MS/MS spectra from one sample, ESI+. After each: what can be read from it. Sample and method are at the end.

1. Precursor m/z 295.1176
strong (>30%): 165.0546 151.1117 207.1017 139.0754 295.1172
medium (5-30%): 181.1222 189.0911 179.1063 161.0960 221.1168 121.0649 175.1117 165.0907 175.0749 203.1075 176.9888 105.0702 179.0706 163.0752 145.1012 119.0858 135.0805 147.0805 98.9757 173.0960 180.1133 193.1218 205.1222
By mass alone: 173.0960 C12H13O+, 161.0960 C11H13O+, 151.1117 C10H15O+, 145.1012 C11H13+, 135.0805 C9H11O+, 121.0649 C8H9O+, 119.0858 C9H11+, 105.0702 C8H9+. tR 90 s.

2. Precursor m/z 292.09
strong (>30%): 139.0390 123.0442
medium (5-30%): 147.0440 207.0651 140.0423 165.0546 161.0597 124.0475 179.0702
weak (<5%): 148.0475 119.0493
Likely epicatechin, Oc1cc(O)c2c(c1)OC(c1ccc(O)c(O)c1)C(O)C2 (C15H14O6, [M+H]+). Class: Flavonoids. What was isolated is the M+1 isotope of that ion. tR 81 s.

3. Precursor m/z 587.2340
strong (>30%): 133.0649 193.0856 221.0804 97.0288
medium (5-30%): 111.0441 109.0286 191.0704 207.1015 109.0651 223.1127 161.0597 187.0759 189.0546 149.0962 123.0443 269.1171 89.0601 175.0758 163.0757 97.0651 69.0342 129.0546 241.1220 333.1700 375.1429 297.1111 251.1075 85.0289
By mass alone: 149.0962 C10H13O+, 129.0546 C6H9O3+, 123.0443 C7H7O2+, 111.0441 C6H7O2+, 109.0651 C7H9O+, 109.0286 C6H5O2+, 97.0651 C6H9O+, 97.0288 C5H5O2+, 89.0601 C4H9O2+, 85.0289 C4H5O2+. Possible markers: 89.0601 (polyethylene glycol unit). tR 89 s.

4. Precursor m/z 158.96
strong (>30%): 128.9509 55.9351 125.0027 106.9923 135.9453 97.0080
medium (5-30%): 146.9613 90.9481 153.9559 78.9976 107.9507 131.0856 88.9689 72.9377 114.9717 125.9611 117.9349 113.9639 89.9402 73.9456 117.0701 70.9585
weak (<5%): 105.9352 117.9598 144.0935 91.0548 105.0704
Reads as inorganic or metal-containing ion. tR 83 s.

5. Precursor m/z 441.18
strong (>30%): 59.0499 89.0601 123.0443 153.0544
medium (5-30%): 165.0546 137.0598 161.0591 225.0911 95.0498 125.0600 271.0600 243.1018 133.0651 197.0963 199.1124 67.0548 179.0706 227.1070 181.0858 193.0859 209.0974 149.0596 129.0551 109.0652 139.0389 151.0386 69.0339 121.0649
By mass alone: 153.0544 C8H9O3+, 139.0389 C7H7O3+, 129.0551 C6H9O3+, 125.0600 C7H9O2+, 123.0443 C7H7O2+, 121.0649 C8H9O+, 109.0652 C7H9O+, 95.0498 C6H7O+, 89.0601 C4H9O2+, 69.0339 C4H5O+, 67.0548 C5H7+. Possible markers: 89.0601 (polyethylene glycol unit). tR 92 s.

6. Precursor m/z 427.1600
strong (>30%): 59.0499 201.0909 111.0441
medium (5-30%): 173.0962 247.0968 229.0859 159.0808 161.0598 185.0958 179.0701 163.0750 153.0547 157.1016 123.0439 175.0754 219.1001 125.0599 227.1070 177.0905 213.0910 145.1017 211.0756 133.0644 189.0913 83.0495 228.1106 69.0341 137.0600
By mass alone: 157.1016 C12H13+, 153.0547 C8H9O3+, 145.1017 C11H13+, 137.0600 C8H9O2+, 125.0599 C7H9O2+, 123.0439 C7H7O2+, 111.0441 C6H7O2+, 83.0495 C5H7O+. tR 91 s.

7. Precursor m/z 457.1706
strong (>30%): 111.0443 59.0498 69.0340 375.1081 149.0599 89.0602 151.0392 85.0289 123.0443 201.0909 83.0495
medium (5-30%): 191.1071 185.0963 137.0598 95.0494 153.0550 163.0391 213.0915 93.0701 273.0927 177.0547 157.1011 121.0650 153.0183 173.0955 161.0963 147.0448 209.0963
By mass alone: 157.1011 C12H13+, 153.0550 C8H9O3+, 123.0443 C7H7O2+, 121.0650 C8H9O+, 111.0443 C6H7O2+, 95.0494 C6H7O+, 93.0701 C7H9+, 89.0602 C4H9O2+, 85.0289 C4H5O2+, 83.0495 C5H7O+, 69.0340 C4H5O+. Possible markers: 89.0602 (polyethylene glycol unit). tR 95 s.

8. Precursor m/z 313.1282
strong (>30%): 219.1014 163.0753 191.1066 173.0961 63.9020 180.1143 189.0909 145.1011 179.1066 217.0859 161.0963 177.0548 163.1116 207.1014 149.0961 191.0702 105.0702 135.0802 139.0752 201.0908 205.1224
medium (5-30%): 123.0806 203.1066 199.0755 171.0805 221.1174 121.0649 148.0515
By mass alone: 163.1116 C11H15O+, 149.0961 C10H13O+, 145.1011 C11H13+, 135.0802 C9H11O+, 123.0806 C8H11O+, 121.0649 C8H9O+, 105.0702 C8H9+. tR 90 s.

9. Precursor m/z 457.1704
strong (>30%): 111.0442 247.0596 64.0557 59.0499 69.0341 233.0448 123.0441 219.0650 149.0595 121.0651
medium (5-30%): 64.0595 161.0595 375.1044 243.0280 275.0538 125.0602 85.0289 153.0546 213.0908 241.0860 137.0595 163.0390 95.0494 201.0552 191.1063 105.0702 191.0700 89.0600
By mass alone: 153.0546 C8H9O3+, 125.0602 C7H9O2+, 123.0441 C7H7O2+, 121.0651 C8H9O+, 111.0442 C6H7O2+, 105.0702 C8H9+, 95.0494 C6H7O+, 89.0600 C4H9O2+, 85.0289 C4H5O2+, 69.0341 C4H5O+. tR 96 s.

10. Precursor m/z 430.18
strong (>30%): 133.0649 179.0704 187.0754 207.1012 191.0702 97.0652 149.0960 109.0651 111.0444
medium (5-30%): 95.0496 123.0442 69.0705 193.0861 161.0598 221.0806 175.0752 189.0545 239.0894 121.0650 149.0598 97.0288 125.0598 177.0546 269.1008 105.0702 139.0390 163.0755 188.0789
Ion formula probably C20H29O10+. What was isolated is the M+1 isotope of that ion. tR 81 s.

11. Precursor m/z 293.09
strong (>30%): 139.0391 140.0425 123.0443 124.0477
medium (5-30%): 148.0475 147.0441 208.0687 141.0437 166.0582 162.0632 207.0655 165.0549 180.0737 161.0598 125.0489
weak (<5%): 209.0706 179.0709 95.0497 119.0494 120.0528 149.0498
By mass alone: 139.0391 C7H7O3+, 123.0443 C7H7O2+. tR 78 s.

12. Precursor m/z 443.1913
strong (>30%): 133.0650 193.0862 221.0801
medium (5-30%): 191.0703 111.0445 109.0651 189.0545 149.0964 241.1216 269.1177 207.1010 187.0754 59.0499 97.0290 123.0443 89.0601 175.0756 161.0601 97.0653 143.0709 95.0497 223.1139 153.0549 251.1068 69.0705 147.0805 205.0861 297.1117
By mass alone: 153.0549 C8H9O3+, 149.0964 C10H13O+, 143.0709 C7H11O3+, 123.0443 C7H7O2+, 111.0445 C6H7O2+, 109.0651 C7H9O+, 97.0653 C6H9O+, 97.0290 C5H5O2+, 95.0497 C6H7O+, 89.0601 C4H9O2+, 69.0705 C5H9+. Possible markers: 89.0601 (polyethylene glycol unit). tR 92 s.

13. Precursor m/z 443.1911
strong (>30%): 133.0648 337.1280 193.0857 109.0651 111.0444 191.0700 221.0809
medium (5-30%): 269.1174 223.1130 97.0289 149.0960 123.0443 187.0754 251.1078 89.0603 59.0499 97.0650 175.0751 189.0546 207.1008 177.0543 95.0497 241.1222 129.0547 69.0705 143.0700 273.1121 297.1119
By mass alone: 149.0960 C10H13O+, 143.0700 C7H11O3+, 129.0547 C6H9O3+, 123.0443 C7H7O2+, 111.0444 C6H7O2+, 109.0651 C7H9O+, 97.0650 C6H9O+, 97.0289 C5H5O2+, 95.0497 C6H7O+, 89.0603 C4H9O2+. Possible markers: 89.0603 (polyethylene glycol unit). tR 98 s.

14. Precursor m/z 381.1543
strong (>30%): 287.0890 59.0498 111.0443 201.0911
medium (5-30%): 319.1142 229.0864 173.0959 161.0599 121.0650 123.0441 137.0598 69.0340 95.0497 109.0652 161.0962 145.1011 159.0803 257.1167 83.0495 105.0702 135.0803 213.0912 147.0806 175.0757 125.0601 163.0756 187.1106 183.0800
By mass alone: 173.0959 C12H13O+, 159.0803 C11H11O+, 145.1011 C11H13+, 137.0598 C8H9O2+, 135.0803 C9H11O+, 125.0601 C7H9O2+, 123.0441 C7H7O2+, 121.0650 C8H9O+, 111.0443 C6H7O2+, 109.0652 C7H9O+, 105.0702 C8H9+, 95.0497 C6H7O+, 83.0495 C5H7O+, 69.0340 C4H5O+. tR 92 s.

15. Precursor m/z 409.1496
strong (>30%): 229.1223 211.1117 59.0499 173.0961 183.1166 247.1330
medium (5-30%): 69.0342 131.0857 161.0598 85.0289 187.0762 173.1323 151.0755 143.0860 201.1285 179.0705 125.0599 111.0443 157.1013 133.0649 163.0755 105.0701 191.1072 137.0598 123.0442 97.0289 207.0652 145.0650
By mass alone: 173.1323 C13H17+, 157.1013 C12H13+, 143.0860 C11H11+, 131.0857 C10H11+, 125.0599 C7H9O2+, 123.0442 C7H7O2+, 111.0443 C6H7O2+, 105.0701 C8H9+, 97.0289 C5H5O2+, 85.0289 C4H5O2+. tR 92 s.

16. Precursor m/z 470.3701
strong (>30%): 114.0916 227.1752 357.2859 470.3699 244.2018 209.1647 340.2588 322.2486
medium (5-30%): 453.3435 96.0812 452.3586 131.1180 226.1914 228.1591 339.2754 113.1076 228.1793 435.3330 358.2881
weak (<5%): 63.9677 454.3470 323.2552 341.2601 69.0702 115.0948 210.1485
By mass alone: 131.1180 C6H15N2O+, 114.0916 C6H12NO+, 113.1076 C6H13N2+, 96.0812 C6H10N+. tR 84 s.

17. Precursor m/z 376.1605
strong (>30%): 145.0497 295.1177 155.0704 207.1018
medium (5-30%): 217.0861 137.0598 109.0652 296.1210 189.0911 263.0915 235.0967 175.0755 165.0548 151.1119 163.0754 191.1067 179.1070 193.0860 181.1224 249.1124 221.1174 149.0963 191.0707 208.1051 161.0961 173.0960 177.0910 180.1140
By mass alone: 155.0704 C8H11O3+, 151.1119 C10H15O+, 149.0963 C10H13O+, 145.0497 C6H9O4+, 109.0652 C7H9O+. tR 88 s.

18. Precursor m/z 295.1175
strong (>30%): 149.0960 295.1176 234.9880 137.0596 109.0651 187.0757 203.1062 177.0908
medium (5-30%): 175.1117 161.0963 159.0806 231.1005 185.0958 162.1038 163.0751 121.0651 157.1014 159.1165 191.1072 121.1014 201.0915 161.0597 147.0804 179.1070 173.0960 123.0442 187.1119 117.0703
By mass alone: 157.1014 C12H13+, 149.0960 C10H13O+, 147.0804 C10H11O+, 123.0442 C7H7O2+, 121.1014 C9H13+, 121.0651 C8H9O+, 117.0703 C9H9+, 109.0651 C7H9O+. tR 76 s.

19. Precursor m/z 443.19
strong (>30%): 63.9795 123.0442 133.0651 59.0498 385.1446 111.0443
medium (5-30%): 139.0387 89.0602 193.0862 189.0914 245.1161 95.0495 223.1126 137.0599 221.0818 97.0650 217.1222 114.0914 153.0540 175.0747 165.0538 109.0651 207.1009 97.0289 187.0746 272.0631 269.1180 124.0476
By mass alone: 139.0387 C7H7O3+, 137.0599 C8H9O2+, 123.0442 C7H7O2+, 114.0914 C6H12NO+, 111.0443 C6H7O2+, 109.0651 C7H9O+, 97.0650 C6H9O+, 97.0289 C5H5O2+, 95.0495 C6H7O+, 89.0602 C4H9O2+. Possible markers: 89.0602 (polyethylene glycol unit). tR 95 s.

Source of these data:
Species: Euphorbiaceae
Acquired on: Q-Exactive Plus
Preparation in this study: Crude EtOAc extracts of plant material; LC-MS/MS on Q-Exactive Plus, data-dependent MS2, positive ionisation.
Sample metadata: setting: New Caledonia; extract: ethyl acetate; material: plant crude extract; method: Q-Exactive Plus, ddMS2, positive mode
Study: New Caledonian Euphorbiaceae part2
